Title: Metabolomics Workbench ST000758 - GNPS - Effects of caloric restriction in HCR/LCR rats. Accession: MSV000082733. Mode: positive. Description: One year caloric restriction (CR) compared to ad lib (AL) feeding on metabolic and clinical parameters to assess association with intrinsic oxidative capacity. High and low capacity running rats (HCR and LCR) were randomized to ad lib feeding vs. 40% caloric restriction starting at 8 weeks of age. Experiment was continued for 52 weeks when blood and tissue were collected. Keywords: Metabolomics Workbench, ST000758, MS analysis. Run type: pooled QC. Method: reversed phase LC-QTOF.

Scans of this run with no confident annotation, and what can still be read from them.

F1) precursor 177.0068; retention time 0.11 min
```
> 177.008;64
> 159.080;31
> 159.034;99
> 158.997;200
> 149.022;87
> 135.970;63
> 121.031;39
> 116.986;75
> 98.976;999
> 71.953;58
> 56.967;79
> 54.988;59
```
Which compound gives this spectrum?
Likely metal adduct ion.

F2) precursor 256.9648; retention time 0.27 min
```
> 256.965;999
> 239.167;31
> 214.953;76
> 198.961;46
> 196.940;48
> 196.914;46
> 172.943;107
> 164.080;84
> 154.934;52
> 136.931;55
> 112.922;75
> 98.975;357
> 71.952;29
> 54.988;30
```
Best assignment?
Likely inorganic or metal-containing ion.

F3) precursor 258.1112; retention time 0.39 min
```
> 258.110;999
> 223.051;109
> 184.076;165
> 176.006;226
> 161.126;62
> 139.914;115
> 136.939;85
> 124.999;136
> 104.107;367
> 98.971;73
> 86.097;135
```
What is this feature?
Best ion formula, uncertain: C8H21NO6P+.

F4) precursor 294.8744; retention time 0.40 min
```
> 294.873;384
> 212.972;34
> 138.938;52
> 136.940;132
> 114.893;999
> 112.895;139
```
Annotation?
Likely inorganic or metal-containing ion.

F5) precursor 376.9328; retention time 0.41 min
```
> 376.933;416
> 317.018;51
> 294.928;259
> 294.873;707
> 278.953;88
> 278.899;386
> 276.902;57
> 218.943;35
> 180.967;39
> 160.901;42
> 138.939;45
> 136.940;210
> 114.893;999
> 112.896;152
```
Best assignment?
Likely inorganic or metal-containing ion.

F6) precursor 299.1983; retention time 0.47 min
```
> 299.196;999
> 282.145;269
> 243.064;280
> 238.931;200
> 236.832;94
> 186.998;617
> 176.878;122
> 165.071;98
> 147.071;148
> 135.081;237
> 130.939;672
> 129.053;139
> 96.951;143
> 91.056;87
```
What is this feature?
Low-mass fragments fit 135.081 C9H11O+. No formula scored well. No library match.

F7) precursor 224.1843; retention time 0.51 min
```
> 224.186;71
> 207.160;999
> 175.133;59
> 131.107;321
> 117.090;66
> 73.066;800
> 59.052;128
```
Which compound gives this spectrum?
Ion C10H26NO4+, likely [M+NH4]+ of C10H22O4; structure open. Likely class: Organooxygen compounds.
Peak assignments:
- 131.107 = C7H15O2+
- 175.133 = C9H19O3+
- 207.160 = C10H23O4+
- 224.186 = C10H26NO4+ (precursor)
Structure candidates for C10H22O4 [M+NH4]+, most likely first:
- 3-[3-(3-methoxypropoxy)propoxy]propan-1-ol, COCCCOCCCOCCCO 14%
- COCC(C)OCC(C)OCC(C)O 10%
- not listed 76%

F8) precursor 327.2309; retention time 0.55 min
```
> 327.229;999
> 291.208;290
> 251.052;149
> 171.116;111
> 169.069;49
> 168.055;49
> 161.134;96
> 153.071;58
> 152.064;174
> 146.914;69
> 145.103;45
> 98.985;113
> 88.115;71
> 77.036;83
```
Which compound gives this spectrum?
Low-mass fragments fit 168.055 C10H6N3+, 161.134 C12H17+. No formula scored well. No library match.

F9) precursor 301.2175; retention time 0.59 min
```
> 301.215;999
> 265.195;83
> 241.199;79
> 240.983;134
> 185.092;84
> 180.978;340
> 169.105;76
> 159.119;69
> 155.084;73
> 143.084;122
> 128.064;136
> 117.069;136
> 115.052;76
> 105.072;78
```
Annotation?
No formula scored well. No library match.

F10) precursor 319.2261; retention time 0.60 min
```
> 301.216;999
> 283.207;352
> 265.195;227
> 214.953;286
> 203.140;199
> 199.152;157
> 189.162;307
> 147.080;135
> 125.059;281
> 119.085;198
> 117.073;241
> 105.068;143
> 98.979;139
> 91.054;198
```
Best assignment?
Losses from the precursor: H2O to 301.216, 3 H2O to 265.195. Low-mass fragments fit 119.085 C9H11+, 91.054 C7H7+. No formula scored well. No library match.

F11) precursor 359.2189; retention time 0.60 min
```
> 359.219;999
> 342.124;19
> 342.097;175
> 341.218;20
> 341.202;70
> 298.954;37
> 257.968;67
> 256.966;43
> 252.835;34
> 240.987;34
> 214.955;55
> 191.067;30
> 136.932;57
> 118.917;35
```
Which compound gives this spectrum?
Best ion formula, uncertain: C20H32NaO4+. This scan alone may not settle the call.

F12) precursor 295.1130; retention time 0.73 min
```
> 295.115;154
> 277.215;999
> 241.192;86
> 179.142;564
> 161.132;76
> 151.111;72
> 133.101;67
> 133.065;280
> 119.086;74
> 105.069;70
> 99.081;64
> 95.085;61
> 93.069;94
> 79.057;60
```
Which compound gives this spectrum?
Low-mass fragments fit 119.086 C9H11+, 95.085 C7H11+. No formula scored well. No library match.

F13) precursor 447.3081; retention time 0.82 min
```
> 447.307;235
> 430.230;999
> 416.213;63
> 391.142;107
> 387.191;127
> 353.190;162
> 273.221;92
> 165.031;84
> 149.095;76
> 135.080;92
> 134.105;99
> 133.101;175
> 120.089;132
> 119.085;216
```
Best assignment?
Low-mass fragments fit 133.101 C10H13+, 119.085 C9H11+. No formula scored well. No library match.

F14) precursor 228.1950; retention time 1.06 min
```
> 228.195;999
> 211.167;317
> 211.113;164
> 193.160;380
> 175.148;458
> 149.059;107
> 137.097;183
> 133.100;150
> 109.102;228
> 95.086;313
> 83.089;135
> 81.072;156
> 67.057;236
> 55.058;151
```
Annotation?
Low-mass fragments fit 109.102 C8H13+, 95.086 C7H11+. No formula scored well. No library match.

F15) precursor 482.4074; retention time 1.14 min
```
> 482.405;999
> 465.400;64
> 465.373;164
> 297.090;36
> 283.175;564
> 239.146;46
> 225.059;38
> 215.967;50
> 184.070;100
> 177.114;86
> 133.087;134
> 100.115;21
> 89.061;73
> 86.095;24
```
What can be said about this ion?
Ion C25H56NO7+, likely [M+NH4]+ of C25H52O7; structure open. This scan alone may not settle the call.
Peak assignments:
- 283.175 = C12H27O7+
- 482.405 = C25H56NO7+ (precursor)
Structure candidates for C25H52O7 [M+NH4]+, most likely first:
- CCCCCCCCCCCCCOCCOCCOCCOCCOCCOCCO 16%
- CCCCCCCCCCCC(C)OCCOCCOCCOCCOCCOCCO (in silico) 7%
- not listed 77%
